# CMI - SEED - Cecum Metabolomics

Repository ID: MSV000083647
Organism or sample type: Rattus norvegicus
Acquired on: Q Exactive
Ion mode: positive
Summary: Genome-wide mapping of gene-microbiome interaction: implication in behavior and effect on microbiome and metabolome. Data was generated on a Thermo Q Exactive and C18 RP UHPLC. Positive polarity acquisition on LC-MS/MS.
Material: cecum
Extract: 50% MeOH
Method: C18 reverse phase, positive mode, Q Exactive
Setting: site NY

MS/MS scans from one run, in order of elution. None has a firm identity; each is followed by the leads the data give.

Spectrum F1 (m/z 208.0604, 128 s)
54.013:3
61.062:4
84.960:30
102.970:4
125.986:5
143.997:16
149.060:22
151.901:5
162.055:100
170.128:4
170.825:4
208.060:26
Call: Reads as calcium adduct ion (CaC4H14N3O4+).

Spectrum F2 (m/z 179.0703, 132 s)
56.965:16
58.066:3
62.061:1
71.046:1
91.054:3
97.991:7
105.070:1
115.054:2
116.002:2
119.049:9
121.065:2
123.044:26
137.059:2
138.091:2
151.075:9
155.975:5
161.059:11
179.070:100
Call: Losses from the precursor: H2O to 161.059, CO to 151.075, C2H4O2 to 119.049. C10H11O3+; most likely C10H10O3 as [M+H]+. No structure assigned.
Structure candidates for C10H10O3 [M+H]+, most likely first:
5,6-dihydroxy-2-methyl-2,3-dihydroinden-1-one, CC1Cc2cc(O)c(O)cc2C1=O, p=0.17
3-(3,4-dihydroxyphenyl)-2-methylprop-2-enal, CC(C=O)=Cc1ccc(O)c(O)c1, p=0.04
6,7-dihydroxy-3,4-dihydro-2H-naphthalen-1-one, O=C1CCCc2cc(O)c(O)cc21, p=0.03
something else, p=0.76

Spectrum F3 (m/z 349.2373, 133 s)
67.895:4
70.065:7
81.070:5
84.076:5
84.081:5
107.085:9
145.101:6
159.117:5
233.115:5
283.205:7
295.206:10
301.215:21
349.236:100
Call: Losses from the precursor: 3 H2O to 295.206. Low-mass fragments fit 159.117 C12H15+, 145.101 C11H13+, 107.085 C8H11+, 81.070 C6H9+, 70.065 C4H8N+.

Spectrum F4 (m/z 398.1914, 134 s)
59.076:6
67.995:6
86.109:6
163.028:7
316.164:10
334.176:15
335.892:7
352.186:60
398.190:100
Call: Losses from the precursor: CH2O2 to 352.186, CH2O2 + H2O to 334.176. Tentative formulas, best first: C18H28N3O7+ (score 0.90, explains 73%). Top candidate: [M+H]+ of C18H27N3O7.

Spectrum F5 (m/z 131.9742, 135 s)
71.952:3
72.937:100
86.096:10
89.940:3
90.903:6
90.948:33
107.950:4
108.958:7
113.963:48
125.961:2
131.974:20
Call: Reads as inorganic or metal-containing ion.

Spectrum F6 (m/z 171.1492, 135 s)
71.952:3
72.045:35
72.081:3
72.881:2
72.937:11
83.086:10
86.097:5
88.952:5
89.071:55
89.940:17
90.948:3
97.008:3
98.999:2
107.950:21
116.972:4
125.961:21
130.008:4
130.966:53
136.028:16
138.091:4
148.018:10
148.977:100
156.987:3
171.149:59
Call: Ion formula probably C9H19N2O+. Much of the strong signal is not assigned to this ion.

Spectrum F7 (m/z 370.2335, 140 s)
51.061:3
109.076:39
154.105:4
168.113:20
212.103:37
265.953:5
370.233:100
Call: Ion formula probably C18H32N3O5+. This scan alone may not settle the call.

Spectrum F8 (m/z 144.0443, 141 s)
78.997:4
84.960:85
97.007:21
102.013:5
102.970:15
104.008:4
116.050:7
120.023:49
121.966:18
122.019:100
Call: Ion formula probably C9H6NO+. This ion alone may not settle the call. Much of the strong signal is not assigned to this ion.

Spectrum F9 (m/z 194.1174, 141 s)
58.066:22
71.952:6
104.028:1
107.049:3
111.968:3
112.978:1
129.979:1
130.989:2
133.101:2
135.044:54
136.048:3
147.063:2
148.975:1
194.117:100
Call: Losses from the precursor: C3H9N to 135.044. [M]+ of C11H16NO2; best candidate, uncertain: (4-carboxyphenyl)methyl-trimethylazanium, C[N+](C)(C)Cc1ccc(C(=O)O)cc1.
Structure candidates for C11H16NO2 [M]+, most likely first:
(4-carboxyphenyl)methyl-trimethylazanium, C[N+](C)(C)Cc1ccc(C(=O)O)cc1, p=0.57
(3-carboxyphenyl)methyl-trimethylazanium, C[N+](C)(C)Cc1cccc(C(=O)O)c1, p=0.06
something else, p=0.37

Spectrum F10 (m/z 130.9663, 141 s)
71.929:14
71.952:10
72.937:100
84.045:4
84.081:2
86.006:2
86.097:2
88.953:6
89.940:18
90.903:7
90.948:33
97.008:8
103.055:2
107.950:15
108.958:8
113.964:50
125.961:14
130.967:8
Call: Reads as inorganic or metal-containing ion.

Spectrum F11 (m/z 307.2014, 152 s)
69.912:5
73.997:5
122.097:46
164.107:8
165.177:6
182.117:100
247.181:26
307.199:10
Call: Losses from the precursor: C2H4O2 to 247.181. C17H27N2O3+; most likely C17H26N2O3 as [M+H]+. No structure assigned.

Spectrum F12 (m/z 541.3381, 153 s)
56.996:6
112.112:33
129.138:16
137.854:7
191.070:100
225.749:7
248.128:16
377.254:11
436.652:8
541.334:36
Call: C30H45N4O5+; most likely C30H44N4O5 as [M+H]+. No structure assigned. This scan alone may not settle the call.

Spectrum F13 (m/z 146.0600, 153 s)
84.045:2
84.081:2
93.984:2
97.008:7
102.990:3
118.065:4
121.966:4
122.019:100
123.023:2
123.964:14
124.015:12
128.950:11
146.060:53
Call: Ion formula C9H8NO+; adduct and structure open. This scan alone may not settle the call. Much of the strong signal is not assigned to this ion.

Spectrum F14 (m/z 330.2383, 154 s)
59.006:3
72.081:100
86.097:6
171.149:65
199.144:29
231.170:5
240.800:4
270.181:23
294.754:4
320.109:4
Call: C16H32N3O4+; most likely C16H31N3O4 as [M+H]+. No structure assigned.
Structure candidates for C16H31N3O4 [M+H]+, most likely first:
Val-Val-Leu, CC(C)CC(NC(=O)C(NC(=O)C(N)C(C)C)C(C)C)C(=O)O, p=0.29
Val-Val-Ile, CCC(C)C(NC(=O)C(NC(=O)C(N)C(C)C)C(C)C)C(=O)O, p=0.18
something else, p=0.53

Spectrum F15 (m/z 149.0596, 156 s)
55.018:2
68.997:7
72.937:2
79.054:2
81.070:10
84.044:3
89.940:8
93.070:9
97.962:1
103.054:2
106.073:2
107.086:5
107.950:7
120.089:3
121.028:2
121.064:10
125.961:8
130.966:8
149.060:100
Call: Losses from the precursor: CO to 121.064, C2H4 to 121.028, CH2O2 to 103.054. Ion formula C9H9O2+; adduct and structure open.
